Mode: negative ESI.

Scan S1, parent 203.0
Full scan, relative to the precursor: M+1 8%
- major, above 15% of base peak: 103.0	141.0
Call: Ion C7H7O7-, likely [M-H]- of C7H8O7; structure open. This scan alone may not settle the call. Confidence 0.70. Eluted at 0.5 min.
Chance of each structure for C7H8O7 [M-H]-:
- 2-acetyl-2-hydroxy-4-oxopentanedioic acid, CC(=O)C(O)(CC(=O)C(=O)O)C(=O)O: 0.25
- 2-hydroxy-2-(2-oxopropanoyl)butanedioic acid, CC(=O)C(=O)C(O)(CC(=O)O)C(=O)O: 0.04
- none of these: 0.71

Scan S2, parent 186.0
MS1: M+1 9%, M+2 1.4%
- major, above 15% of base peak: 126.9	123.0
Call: Ion formula probably C7H8NO5-. This scan alone may not settle the call. Eluted at 0.5 min.

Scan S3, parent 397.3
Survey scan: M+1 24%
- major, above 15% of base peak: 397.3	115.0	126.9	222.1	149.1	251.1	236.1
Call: Ion formula probably C22H37O6-. This scan alone may not settle the call. Eluted at 5.9 min.

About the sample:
Source: Asparagopsis taxiformis
MS platform: Bruker timsTOF
Material: gametophyte thalli
Sampling year: 2021
Time: Fall
Run details: site: Bat galim; sample source: sample
Dataset: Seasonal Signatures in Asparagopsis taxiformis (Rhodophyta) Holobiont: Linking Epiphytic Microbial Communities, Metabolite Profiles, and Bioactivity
